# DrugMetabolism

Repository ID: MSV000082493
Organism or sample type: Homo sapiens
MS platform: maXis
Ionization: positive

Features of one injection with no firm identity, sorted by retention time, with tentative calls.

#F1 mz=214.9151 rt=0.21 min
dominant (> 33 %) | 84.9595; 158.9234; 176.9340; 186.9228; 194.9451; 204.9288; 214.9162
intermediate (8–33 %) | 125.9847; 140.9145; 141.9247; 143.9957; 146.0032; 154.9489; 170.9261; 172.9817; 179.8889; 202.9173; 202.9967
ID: Precursor loses CO2 to 170.9261, C2H2O3 to 140.9145. No formula scored well. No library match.

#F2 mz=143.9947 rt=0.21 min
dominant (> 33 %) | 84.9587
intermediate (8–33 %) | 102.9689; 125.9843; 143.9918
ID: Likely inorganic or metal-containing ion. Confidence 0.80.

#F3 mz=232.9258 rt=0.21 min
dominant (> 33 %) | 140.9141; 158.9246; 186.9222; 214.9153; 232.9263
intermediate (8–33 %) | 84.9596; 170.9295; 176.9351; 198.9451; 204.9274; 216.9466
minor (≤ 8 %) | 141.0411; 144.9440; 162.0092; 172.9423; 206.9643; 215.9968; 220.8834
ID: Likely inorganic or metal-containing ion. This scan alone may not settle the call. Confidence 0.72.

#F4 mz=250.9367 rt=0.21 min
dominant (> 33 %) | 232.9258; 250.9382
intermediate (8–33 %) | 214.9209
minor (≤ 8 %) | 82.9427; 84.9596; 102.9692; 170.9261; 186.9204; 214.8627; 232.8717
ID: Likely inorganic or metal-containing ion. Confidence 0.80.

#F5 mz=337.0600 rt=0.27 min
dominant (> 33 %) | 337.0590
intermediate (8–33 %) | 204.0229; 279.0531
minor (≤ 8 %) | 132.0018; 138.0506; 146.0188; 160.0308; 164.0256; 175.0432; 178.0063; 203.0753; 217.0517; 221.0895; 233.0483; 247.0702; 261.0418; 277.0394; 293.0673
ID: Ranked ion formulas (unconfirmed): C13H13N4O5S+, score 0.23. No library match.

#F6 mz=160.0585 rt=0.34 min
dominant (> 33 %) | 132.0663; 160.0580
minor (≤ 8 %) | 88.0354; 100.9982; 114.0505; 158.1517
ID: Tentative composition C6H10NO4+. This scan alone may not settle the call. Confidence 0.90.
Structure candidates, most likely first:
- 2-(2-oxomorpholin-4-yl)acetic acid, O=C(O)CN1CCOC(=O)C1 as [M+H]+ 0.09
- N-(2-hydroxyethyl)iminodiacetic acid, O=C(O)CN(CCO)CC(=O)O as [M+H-H2O]+ 0.06
- not listed 0.85

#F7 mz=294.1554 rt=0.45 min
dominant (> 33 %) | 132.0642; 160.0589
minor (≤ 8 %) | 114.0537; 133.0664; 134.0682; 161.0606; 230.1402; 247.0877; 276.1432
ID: C12H24NO7+; most likely C12H23NO7 as [M+H]+. No structure assigned. Likely class: Carboxylic acids and derivatives. Confidence 0.77.

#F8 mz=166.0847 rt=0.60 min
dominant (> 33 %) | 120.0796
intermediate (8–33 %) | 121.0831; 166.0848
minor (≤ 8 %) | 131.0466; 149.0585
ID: Precursor loses CH2O2 to 120.0796. Composition C9H12NO2+; not identified further. Confidence 0.92.
Structure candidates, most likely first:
- Cinnamic acid, O=C(O)C=Cc1ccccc1 as [M+NH4]+ 0.30
- Phenylalanine, NC(Cc1ccccc1)C(=O)O as [M+H]+ 0.08
- not listed 0.62

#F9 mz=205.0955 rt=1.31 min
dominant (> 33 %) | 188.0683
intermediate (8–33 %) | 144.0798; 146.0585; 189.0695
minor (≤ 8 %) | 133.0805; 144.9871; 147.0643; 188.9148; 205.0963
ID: Precursor loses NH3 to 188.0683. [M+H]+ of C11H12N2O2, probably Tryptophan, NC(Cc1c[nH]c2ccccc12)C(=O)O. Likely class: Indoles and derivatives. Confidence 0.83.
Structure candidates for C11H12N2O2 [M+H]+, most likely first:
- Tryptophan, NC(Cc1c[nH]c2ccccc12)C(=O)O 0.83
- not listed 0.17

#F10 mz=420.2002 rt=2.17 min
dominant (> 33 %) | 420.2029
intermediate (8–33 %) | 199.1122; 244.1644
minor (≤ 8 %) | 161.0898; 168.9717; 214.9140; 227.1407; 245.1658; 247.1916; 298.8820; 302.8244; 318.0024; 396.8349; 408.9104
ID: Precursor loses C6H8O6 to 244.1644. Tentative composition C22H30NO7+.

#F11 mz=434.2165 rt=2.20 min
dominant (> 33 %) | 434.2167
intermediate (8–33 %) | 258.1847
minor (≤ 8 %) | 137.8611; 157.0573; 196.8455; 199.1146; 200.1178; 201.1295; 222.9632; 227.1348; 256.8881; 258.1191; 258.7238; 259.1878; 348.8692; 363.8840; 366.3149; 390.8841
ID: Precursor loses C6H8O6 to 258.1847. Tentative composition C23H32NO7+. This scan alone may not settle the call. Confidence 0.74.
Structure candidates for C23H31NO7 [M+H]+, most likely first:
- dextrorphan O-glucuronide, CN1CCC23CCCCC2C1Cc1ccc(OC2OC(C(=O)O)C(O)C(O)C2O)cc13 0.24
- CN1CCC23CCC1CC2CCc1ccc(OC2OC(C(=O)O)C(O)C(O)C2O)cc13 0.03
- not listed 0.73

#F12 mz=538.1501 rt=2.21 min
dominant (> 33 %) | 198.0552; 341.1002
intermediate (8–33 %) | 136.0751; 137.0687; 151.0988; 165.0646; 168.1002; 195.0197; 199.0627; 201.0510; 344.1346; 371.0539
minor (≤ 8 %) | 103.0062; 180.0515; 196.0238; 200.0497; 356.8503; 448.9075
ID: Tentative composition C23H28N3O10S+. Confidence 0.58.

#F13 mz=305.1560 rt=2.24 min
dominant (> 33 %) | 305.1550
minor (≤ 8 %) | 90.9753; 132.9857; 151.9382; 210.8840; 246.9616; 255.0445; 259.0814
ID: Tentative composition C12H26NaO7+. This ion alone may not settle the call.

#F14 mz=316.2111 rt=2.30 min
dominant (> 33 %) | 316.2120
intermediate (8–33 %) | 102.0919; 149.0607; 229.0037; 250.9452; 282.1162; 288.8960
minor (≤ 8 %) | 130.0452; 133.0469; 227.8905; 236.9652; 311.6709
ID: Tentative composition C16H30NO5+. This scan alone may not settle the call.

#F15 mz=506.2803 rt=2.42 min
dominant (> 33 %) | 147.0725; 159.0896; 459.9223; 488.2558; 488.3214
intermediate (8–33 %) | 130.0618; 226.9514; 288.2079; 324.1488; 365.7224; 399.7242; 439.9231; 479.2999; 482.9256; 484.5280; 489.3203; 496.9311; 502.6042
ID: No formula scored well. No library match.

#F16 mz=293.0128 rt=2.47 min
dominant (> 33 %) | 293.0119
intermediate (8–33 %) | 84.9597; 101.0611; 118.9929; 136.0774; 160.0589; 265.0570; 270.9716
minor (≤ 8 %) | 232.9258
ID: Composition C9H10N4NaO2S2+; not identified further. This ion alone may not settle the call.

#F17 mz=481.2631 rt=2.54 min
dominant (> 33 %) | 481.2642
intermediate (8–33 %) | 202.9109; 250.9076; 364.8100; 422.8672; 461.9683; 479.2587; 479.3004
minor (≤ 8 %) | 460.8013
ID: Tentative composition C20H42NaO11+. This ion alone may not settle the call.

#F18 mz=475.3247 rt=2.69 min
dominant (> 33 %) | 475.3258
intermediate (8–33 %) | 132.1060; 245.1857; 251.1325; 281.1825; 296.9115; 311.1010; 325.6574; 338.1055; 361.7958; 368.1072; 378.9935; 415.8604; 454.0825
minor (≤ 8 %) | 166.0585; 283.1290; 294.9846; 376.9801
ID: Composition C24H44N4NaO4+; not identified further. This ion alone may not settle the call.

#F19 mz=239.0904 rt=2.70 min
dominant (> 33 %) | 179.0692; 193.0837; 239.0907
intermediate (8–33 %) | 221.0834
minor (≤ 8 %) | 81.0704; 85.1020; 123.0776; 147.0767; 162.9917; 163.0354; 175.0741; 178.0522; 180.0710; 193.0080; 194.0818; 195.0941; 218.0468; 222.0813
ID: Precursor loses CH2O2 to 193.0837, C2H4O2 to 179.0692. C12H15O5+; most likely C12H14O5 as [M+H]+. No structure assigned. This scan alone may not settle the call. Confidence 0.90.
Structure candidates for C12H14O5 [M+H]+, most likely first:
- 3-carboxy-4-methyl-5-propylene-2-furanpropanoic acid, CC=Cc1oc(CCC(=O)O)c(C(=O)O)c1C 0.19
- 3,4-dimethyl-5-carboxyethyl-2-furanacrylic acid, Cc1c(C=CC(=O)O)oc(CCC(=O)O)c1C 0.04
- not listed 0.77

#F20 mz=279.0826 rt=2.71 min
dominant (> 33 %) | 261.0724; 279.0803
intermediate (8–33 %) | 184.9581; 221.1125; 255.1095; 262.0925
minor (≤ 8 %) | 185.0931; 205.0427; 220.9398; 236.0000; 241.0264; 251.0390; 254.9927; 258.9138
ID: Precursor loses H2O to 261.0724. Tentative composition C12H16NaO6+. This scan alone may not settle the call.

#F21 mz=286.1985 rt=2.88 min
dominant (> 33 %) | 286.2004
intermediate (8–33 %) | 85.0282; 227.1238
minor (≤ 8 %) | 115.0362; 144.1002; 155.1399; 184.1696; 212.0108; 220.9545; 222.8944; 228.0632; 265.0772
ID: Precursor loses C3H9N to 227.1238. Tentative composition C15H28NO4+. Likely class: Fatty Acyls. Confidence 0.54.

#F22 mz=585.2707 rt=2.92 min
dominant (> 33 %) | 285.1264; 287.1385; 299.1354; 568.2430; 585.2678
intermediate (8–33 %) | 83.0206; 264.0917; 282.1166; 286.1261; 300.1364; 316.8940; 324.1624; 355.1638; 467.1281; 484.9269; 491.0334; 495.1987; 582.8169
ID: Precursor loses NH3 to 568.2430. Tentative composition C33H37N4O6+. Likely class: Tetrapyrroles and derivatives. Confidence 0.66.

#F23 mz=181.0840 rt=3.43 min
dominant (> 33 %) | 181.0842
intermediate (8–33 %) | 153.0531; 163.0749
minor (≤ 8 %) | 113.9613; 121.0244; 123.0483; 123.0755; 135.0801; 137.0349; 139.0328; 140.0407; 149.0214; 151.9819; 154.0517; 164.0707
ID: Precursor loses C2H4 to 153.0531. Tentative composition C10H13O3+. Confidence 0.50.

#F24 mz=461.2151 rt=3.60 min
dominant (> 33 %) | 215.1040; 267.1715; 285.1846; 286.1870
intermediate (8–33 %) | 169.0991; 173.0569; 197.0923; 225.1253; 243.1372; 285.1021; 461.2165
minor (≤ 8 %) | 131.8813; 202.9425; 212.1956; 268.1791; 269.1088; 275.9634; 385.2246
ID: Precursor loses C6H8O6 to 285.1846. Composition C25H33O8+; not identified further. This scan alone may not settle the call. Confidence 0.93.

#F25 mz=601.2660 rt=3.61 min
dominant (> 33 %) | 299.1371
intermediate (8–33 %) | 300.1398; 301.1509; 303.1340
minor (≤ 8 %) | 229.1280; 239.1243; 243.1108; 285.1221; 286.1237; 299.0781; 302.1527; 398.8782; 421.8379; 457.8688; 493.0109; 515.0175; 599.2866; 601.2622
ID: C33H37N4O7+; most likely C33H36N4O7 as [M+H]+. No structure assigned. Likely class: Tetrapyrroles and derivatives. Confidence 0.90.
